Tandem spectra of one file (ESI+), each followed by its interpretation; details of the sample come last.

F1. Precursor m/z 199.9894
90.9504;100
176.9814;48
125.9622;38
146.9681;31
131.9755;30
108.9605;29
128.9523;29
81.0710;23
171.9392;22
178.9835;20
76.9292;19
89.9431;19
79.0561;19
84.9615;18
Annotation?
No confident match or formula. It comes off at 53 s.

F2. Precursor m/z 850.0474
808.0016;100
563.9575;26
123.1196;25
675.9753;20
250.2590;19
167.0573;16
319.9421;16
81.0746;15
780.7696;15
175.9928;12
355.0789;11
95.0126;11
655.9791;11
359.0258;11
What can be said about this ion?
Precursor loses C3H6 to 808.0016. It comes off at 489 s.

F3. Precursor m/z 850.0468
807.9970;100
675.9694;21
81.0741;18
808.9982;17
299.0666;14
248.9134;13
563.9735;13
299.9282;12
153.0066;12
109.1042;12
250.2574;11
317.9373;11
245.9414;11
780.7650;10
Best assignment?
Precursor loses C3H6 to 807.9970. It comes off at 513 s.

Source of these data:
Organisms in the study include: Mus musculus, Leishmania major
Mass spectrometer: maXis
Preparation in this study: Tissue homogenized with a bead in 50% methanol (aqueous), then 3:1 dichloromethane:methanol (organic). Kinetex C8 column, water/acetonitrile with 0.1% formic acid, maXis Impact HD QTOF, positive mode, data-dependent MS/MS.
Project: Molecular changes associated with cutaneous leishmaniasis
Keywords: Leishmania major, cutaneous leishmaniasis, footpads, cell culture, parasite
